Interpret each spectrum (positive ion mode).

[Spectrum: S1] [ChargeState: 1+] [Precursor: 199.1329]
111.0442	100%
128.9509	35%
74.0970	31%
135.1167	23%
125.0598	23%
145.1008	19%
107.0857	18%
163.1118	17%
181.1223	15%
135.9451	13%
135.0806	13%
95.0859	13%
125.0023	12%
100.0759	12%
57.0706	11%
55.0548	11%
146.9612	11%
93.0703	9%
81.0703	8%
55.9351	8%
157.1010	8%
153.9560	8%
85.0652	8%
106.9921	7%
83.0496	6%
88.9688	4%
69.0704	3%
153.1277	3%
Small ions: 125.0598 C7H9O2+, 111.0442 C6H7O2+, 107.0857 C8H11+, 95.0859 C7H11+, 93.0703 C7H9+, 85.0652 C5H9O+, 83.0496 C5H7O+, 81.0703 C6H9+, 74.0970 C4H12N+, 55.0548 C4H7+. No confident formula. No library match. Observed at 3.9 min.

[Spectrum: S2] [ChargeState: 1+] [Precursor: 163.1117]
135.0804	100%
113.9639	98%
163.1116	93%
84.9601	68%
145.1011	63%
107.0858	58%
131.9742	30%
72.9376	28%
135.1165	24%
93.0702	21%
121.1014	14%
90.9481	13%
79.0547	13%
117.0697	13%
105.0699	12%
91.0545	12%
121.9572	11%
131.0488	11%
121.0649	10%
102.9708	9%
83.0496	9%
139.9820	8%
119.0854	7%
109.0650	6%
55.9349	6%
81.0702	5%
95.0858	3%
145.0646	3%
Small ions: 145.1011 C11H13+, 135.0804 C9H11O+, 121.0649 C8H9O+, 119.0854 C9H11+, 117.0697 C9H9+, 109.0650 C7H9O+, 107.0858 C8H11+, 105.0699 C8H9+, 93.0702 C7H9+, 91.0545 C7H7+, 83.0496 C5H7O+, 81.0702 C6H9+, 79.0547 C6H7+. No confident formula. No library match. Observed at 3.9 min.

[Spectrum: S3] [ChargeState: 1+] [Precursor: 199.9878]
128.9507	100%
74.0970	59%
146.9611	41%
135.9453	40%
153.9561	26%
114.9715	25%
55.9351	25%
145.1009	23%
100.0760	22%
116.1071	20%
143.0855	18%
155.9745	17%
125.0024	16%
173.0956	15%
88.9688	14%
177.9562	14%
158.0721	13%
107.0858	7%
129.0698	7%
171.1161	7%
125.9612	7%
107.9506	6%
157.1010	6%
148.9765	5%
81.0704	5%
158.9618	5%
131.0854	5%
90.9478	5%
Likely iron adduct ion: FeC5H8N2O3+. Observed at 4.0 min.

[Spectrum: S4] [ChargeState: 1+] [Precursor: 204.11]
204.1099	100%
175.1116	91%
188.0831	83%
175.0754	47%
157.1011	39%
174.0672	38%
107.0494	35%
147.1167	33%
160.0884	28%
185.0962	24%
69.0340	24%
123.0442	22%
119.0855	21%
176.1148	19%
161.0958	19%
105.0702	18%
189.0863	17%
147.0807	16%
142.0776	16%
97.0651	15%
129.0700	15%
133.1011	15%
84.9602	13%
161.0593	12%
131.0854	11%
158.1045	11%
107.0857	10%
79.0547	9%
Ion formula C13H15O2+; adduct and structure open. What was isolated is the M+1 isotope of that ion. Observed at 3.9 min.

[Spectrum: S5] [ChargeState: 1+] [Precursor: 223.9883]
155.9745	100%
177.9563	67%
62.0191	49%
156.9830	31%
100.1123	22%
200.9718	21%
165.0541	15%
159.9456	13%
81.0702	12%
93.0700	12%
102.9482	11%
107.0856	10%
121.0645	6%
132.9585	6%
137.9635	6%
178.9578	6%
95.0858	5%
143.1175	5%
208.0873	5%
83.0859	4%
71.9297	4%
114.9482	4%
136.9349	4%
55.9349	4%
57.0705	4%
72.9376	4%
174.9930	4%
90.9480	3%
Likely inorganic or metal-containing ion. Observed at 4.0 min.

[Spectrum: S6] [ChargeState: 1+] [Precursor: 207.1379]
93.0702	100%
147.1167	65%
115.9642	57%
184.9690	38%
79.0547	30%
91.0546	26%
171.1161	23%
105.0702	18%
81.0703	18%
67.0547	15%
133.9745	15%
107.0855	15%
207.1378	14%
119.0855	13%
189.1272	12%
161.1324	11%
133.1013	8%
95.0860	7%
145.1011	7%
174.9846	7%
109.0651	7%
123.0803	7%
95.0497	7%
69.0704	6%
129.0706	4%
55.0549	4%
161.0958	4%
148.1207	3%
Small ions: 161.1324 C12H17+, 147.1167 C11H15+, 145.1011 C11H13+, 123.0803 C8H11O+, 119.0855 C9H11+, 109.0651 C7H9O+, 107.0855 C8H11+, 105.0702 C8H9+, 95.0860 C7H11+, 95.0497 C6H7O+, 93.0702 C7H9+, 91.0546 C7H7+, 81.0703 C6H9+, 79.0547 C6H7+, 69.0704 C5H9+, 67.0547 C5H7+. No confident formula. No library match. Observed at 4.1 min.

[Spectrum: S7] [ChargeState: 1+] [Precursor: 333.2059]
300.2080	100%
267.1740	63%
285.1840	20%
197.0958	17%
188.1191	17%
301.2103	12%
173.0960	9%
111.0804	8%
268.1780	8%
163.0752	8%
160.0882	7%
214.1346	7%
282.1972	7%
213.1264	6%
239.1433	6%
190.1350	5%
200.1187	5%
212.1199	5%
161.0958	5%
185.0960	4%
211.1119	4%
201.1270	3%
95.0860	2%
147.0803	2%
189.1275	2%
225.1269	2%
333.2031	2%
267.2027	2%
Small ions: 111.0804 C7H11O+. No confident formula. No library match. Observed at 3.9 min.

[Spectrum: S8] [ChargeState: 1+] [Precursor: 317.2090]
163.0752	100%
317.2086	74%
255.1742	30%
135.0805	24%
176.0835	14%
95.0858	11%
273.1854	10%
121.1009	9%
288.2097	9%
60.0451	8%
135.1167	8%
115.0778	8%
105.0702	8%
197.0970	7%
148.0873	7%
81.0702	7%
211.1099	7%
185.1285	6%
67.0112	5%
Small ions: 148.0873 C8H10N3+, 135.0805 C9H11O+, 105.0702 C8H9+, 95.0858 C7H11+, 81.0702 C6H9+. No confident formula. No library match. Observed at 3.9 min.

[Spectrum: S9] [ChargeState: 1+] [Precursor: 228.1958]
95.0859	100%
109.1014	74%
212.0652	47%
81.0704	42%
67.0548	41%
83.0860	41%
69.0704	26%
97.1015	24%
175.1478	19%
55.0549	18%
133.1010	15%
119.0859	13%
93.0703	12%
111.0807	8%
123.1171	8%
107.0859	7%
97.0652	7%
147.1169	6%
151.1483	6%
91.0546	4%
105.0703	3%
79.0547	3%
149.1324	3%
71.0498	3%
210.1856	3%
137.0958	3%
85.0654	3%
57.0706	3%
Small ions: 151.1483 C11H19+, 123.1171 C9H15+, 111.0807 C7H11O+, 109.1014 C8H13+, 97.1015 C7H13+, 97.0652 C6H9O+, 95.0859 C7H11+, 83.0860 C6H11+, 81.0704 C6H9+, 69.0704 C5H9+, 67.0548 C5H7+. No confident formula. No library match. Observed at 3.9 min.

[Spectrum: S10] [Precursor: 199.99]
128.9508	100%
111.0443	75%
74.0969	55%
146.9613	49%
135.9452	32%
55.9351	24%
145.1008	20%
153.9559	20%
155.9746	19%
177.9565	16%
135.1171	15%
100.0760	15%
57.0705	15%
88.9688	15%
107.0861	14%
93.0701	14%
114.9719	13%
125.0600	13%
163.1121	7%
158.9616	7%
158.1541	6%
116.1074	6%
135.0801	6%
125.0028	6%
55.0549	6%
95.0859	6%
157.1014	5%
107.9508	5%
Likely iron adduct ion: FeC4H13O3Cl+. Observed at 3.9 min.

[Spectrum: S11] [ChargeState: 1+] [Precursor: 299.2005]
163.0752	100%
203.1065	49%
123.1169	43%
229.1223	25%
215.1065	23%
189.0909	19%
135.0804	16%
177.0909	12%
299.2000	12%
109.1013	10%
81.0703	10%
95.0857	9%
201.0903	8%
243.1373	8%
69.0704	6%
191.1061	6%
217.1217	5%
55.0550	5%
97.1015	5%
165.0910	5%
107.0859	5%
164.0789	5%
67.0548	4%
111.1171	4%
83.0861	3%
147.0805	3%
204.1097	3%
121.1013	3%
Small ions: 135.0804 C9H11O+, 123.1169 C9H15+, 109.1013 C8H13+, 97.1015 C7H13+, 95.0857 C7H11+, 81.0703 C6H9+, 69.0704 C5H9+. No confident formula. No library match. Observed at 3.9 min.

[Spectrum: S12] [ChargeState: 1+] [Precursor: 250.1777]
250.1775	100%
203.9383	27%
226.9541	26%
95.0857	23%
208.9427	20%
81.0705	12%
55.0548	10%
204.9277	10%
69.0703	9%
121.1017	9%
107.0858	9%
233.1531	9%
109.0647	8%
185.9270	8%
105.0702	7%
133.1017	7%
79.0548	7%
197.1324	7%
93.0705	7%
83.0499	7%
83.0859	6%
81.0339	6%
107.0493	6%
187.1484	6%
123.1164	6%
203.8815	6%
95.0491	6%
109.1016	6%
Small ions: 109.1016 C8H13+, 95.0857 C7H11+, 83.0859 C6H11+, 81.0705 C6H9+, 69.0703 C5H9+, 55.0548 C4H7+. No confident formula. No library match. Observed at 3.9 min.

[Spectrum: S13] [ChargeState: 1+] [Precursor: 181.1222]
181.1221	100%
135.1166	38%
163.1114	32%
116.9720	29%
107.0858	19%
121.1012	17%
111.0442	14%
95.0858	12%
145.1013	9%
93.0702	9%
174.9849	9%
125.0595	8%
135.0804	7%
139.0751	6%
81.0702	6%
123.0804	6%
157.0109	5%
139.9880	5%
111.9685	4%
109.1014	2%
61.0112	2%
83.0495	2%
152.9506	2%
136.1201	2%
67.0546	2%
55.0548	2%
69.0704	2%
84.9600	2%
Small ions: 135.0804 C9H11O+, 125.0595 C7H9O2+, 123.0804 C8H11O+, 111.0442 C6H7O2+, 109.1014 C8H13+, 107.0858 C8H11+, 95.0858 C7H11+, 93.0702 C7H9+, 83.0495 C5H7O+, 81.0702 C6H9+, 67.0546 C5H7+, 55.0548 C4H7+. No confident formula. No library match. Observed at 4.0 min.

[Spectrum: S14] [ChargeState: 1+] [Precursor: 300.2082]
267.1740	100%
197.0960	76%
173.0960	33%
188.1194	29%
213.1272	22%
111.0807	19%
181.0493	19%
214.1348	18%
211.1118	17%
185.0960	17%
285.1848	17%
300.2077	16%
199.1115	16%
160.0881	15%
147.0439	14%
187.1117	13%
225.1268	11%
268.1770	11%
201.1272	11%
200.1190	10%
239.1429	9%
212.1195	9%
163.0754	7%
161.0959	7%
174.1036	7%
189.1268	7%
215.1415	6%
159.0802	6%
Likely calcium adduct ion: CaC14H32N2O2+. Observed at 3.9 min.

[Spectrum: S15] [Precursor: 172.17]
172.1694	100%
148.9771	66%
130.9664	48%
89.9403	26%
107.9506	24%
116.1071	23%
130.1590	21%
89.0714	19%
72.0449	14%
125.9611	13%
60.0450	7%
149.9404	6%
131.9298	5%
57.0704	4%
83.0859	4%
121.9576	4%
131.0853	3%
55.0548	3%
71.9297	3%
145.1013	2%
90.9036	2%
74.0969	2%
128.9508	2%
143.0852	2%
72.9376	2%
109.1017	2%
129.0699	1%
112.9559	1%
Small ions: 130.1590 C8H20N+, 116.1071 C6H14NO+, 83.0859 C6H11+, 72.0449 C3H6NO+, 60.0450 C2H6NO+, 57.0704 C4H9+. No confident formula. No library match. Observed at 4.0 min.

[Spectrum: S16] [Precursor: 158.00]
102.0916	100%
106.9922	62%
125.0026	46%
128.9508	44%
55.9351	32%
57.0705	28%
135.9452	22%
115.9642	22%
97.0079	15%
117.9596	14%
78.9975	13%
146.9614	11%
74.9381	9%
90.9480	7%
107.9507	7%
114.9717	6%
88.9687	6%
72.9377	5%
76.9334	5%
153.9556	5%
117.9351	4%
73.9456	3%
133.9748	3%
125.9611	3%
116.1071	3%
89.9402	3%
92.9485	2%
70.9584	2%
Likely inorganic or metal-containing ion. A better scan would help confirm this. Observed at 3.9 min.

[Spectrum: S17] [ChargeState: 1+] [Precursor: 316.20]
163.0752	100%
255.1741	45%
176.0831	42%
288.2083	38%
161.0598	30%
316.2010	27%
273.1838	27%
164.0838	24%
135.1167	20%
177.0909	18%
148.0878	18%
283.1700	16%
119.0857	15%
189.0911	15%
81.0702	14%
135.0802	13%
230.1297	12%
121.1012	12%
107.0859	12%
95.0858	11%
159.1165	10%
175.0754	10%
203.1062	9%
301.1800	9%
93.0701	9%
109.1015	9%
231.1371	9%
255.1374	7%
Small ions: 159.1165 C12H15+, 135.0802 C9H11O+, 119.0857 C9H11+, 109.1015 C8H13+, 107.0859 C8H11+, 95.0858 C7H11+, 93.0701 C7H9+, 81.0702 C6H9+. No confident formula. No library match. Observed at 3.9 min.

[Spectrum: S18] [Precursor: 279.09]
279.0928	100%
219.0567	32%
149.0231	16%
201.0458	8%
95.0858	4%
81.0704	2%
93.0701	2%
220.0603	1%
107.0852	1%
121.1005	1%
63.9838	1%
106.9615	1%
Small ions: 95.0858 C7H11+, 81.0704 C6H9+. No confident formula. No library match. Observed at 4.0 min.

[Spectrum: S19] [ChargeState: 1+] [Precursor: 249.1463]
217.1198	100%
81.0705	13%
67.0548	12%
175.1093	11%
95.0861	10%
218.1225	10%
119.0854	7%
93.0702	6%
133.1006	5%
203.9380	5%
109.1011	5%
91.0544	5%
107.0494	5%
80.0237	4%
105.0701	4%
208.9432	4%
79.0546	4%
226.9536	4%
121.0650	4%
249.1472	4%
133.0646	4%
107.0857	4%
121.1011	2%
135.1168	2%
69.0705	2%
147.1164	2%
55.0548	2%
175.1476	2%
Small ions: 95.0861 C7H11+, 93.0702 C7H9+, 81.0705 C6H9+, 67.0548 C5H7+. No confident formula. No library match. Observed at 4.0 min.

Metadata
Organism: Euphorbiaceae
Acquired on: Q-Exactive Plus
Preparation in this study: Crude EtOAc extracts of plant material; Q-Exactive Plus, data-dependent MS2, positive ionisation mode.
Material: plant crude extract
Method: Q-Exactive Plus, ddMS2, positive mode
Extract: ethyl acetate
Setting: New Caledonia
Study: New Caledonian Euphorbiaceae part1
MassIVE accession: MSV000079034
